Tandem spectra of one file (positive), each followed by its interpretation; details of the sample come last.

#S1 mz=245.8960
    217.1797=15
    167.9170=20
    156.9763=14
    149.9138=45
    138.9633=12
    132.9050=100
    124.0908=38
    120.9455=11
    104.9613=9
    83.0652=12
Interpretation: Likely inorganic or metal-containing ion. tR 0.2 min.

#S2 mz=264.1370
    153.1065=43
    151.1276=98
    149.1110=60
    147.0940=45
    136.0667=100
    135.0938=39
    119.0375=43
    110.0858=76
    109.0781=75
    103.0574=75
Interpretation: Neutral losses: C5H7NO3 to 135.0938. tR 0.8 min.

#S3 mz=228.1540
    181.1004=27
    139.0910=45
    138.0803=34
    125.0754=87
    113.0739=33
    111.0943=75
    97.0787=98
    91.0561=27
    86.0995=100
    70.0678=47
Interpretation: Unassigned. tR 1.2 min.

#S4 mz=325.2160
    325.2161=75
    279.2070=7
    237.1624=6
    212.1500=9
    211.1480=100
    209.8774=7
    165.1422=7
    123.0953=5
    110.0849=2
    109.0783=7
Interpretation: Tentative formulas, best first: C15H34O5P+ (score 0.37, explains 49%). tR 1.2 min.

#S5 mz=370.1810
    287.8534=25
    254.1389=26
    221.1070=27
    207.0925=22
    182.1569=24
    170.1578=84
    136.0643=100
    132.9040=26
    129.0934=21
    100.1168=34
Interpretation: No annotation. tR 1.4 min.

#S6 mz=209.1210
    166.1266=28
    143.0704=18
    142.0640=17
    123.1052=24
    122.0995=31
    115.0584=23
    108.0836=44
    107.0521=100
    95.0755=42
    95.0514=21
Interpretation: Unassigned. tR 1.9 min.

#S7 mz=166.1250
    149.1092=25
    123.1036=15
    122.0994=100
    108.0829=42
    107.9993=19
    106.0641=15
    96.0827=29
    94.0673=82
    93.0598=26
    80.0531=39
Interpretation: Best ion formula, uncertain: C10H16NO+. Much of the strong signal is not assigned to this ion. tR 2.0 min.

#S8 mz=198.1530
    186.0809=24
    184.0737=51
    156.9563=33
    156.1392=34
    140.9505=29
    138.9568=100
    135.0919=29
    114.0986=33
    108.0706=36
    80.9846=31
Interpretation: No annotation. tR 2.0 min.

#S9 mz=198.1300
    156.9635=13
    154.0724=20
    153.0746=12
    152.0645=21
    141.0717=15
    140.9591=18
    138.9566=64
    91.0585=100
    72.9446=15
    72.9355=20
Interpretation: No annotation. tR 2.2 min.

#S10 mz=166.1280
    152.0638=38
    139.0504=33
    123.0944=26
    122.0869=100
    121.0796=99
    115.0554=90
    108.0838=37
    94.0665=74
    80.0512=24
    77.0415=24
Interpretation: No annotation. tR 2.3 min.

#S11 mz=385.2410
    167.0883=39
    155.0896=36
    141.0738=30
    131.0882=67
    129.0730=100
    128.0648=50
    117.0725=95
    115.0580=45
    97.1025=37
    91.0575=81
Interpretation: Likely formula C24H32O4 ([M+H]+, ion C24H33O4+). Much of the strong signal is not assigned to this ion. tR 2.3 min.

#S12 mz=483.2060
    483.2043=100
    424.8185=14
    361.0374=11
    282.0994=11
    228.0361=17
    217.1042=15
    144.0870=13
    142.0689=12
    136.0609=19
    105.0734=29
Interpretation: No confident match or formula. tR 2.4 min.

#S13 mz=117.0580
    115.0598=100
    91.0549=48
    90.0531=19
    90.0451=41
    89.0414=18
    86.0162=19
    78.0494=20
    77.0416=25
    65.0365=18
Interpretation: Neutral losses: CH5N to 86.0162. tR 2.5 min.

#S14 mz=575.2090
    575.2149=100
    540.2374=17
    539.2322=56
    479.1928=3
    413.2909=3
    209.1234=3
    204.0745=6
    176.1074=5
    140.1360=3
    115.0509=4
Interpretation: Neutral losses: HCl to 539.2322. Fragments with one fitting formula: 115.0509 C4H7N2O2+. tR 3.6 min.

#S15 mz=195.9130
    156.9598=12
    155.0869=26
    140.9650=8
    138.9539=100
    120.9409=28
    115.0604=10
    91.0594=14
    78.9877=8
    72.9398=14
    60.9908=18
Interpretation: Likely inorganic or metal-containing ion. This scan alone may not settle the call. tR 3.8 min.

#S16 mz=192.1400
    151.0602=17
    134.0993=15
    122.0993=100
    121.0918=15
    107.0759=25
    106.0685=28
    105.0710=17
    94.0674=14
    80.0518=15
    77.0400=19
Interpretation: Best ion formula, uncertain: C12H18NO+. This scan alone may not settle the call. Much of the strong signal is not assigned to this ion. tR 3.8 min.

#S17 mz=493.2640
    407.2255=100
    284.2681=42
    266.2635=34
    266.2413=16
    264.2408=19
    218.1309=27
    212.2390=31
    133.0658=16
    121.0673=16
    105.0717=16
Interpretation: Assigned ions: 407.2255 C27H27N4+, 218.1309 C12H16N3O+. Best ion formula, uncertain: C31H33N4O2+. tR 4.5 min.

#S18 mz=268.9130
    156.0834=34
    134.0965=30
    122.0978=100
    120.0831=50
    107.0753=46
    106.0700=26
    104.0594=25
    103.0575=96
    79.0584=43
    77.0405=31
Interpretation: Unknown. tR 5.1 min.

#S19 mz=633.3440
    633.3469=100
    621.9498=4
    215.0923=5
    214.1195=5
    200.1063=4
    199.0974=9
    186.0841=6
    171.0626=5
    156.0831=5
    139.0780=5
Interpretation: No annotation. tR 6.0 min.

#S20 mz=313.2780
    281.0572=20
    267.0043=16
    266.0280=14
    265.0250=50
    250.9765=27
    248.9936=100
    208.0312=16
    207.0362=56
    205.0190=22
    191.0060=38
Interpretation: Unknown. tR 9.4 min.

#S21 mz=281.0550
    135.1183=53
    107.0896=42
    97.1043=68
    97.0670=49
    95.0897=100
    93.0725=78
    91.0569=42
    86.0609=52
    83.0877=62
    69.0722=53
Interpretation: Fragments with one fitting formula: 86.0609 C4H8NO+. tR 9.4 min.

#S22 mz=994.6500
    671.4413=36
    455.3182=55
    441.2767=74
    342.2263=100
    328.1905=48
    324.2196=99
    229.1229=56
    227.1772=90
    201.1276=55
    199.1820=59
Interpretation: Tentatively CC(C)CCCCCCCC1CC(=O)NC(CCC(=O)O)C(=O)NC(CC(C)C)C(=O)NC(CC(C)C)C(=O)NC(C(C)C)C(=O)NC(CC(=O)O)C(=O)NC(CC(C)C)C(=O)NC(C(C)C)C(=O)O1 or a related isomer (C50H87N7O13, [M+H]+). tR 9.6 min.
Chance of each structure for C50H87N7O13 [M+H]+: CC(C)CCCCCCCC1CC(=O)NC(CCC(=O)O)C(=O)NC(CC(C)C)C(=O)NC(CC(C)C)C(=O)NC(C(C)C)C(=O)NC(CC(=O)O)C(=O)NC(CC(C)C)C(=O)NC(C(C)C)C(=O)O1, p=0.11; CCC(C)CCCCCCC1CC(=O)NC(CCC(=O)O)C(=O)NC(CC(C)C)C(=O)NC(CC(C)C)C(=O)NC(C(C)C)C(=O)NC(CC(=O)O)C(=O)NC(CC(C)C)C(=O)NC(C(C)C)C(=O)O1, p=0.03; something else, p=0.86

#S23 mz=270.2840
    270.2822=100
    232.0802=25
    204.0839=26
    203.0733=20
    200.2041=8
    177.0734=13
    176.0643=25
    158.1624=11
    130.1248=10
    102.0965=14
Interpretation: Not annotated. tR 9.7 min.

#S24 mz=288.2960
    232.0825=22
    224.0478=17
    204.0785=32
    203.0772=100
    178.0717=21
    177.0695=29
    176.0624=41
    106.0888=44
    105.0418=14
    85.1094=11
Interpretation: No annotation. tR 9.7 min.

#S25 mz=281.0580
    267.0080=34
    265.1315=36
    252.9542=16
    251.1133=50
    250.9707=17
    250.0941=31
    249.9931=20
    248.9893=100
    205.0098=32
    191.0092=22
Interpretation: Not annotated. tR 11.3 min.

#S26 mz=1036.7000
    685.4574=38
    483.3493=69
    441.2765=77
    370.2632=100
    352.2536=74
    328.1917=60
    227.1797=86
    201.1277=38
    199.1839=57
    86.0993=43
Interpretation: Likely formula C53H93N7O13 ([M+H]+, ion C53H94N7O13+). tR 11.8 min.
Chance of each structure for C53H93N7O13 [M+H]+: Surfactin C, CC(C)CCCCCCCCCC1CC(O)=NC(CCC(=O)O)C(O)=NC(CC(C)C)C(O)=NC(CC(C)C)C(O)=NC(C(C)C)C(O)=NC(CC(=O)O)C(O)=NC(CC(C)C)C(O)=NC(CC(C)C)C(=O)O1, p=0.11; CCCCCCCCCCCCC1CC(=O)NC(CCC(=O)O)C(=O)NC(CC(C)C)C(=O)NC(CC(C)C)C(=O)NC(C(C)C)C(=O)NC(CC(=O)O)C(=O)NC(CC(C)C)C(=O)NC(CC(C)C)C(=O)O1, p=0.11; CCC(C)CCCCCCCCC1CC(O)=NC(CCC(=O)O)C(O)=NC(CC(C)C)C(O)=NC(CC(C)C)C(O)=NC(C(C)C)C(O)=NC(CC(=O)O)C(O)=NC(CC(C)C)C(O)=NC(CC(C)C)C(=O)O1, p=0.06; CC(C)CCCCCCCCCCC1OC(=O)C(CC(C)C)NC(=O)C(CC(C)C)NC(=O)C(CC(=O)O)NC(=O)C(C(C)C)NC(=O)C(CC(C)C)NC(=O)C(CC(C)C)NC(=O)C(CCC(=O)O)NC1=O, p=0.04; something else, p=0.68

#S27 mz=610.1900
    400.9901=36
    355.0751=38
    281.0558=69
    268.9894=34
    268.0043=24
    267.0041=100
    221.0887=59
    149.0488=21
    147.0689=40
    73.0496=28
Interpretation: Likely siloxane background ion. tR 13.2 min.

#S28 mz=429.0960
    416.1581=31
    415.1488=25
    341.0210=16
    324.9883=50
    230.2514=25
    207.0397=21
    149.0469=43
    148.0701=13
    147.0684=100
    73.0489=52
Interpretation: Fragments with one fitting formula: 149.0469 C6H5N4O+. tR 13.4 min.

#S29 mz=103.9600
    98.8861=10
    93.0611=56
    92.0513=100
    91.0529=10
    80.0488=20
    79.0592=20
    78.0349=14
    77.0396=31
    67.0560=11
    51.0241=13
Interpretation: Unknown. tR 16.7 min.

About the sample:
Organism: Bacillus velezensis
Acquired on: Xevo G2 Q-Tof
Study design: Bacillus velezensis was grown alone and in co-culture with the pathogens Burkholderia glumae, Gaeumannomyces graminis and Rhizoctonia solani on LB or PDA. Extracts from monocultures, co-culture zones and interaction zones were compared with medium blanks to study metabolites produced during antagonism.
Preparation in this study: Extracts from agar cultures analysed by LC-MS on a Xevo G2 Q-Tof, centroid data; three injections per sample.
Treatment: monoculture (no co-culture partner)
Medium: LB
Dataset: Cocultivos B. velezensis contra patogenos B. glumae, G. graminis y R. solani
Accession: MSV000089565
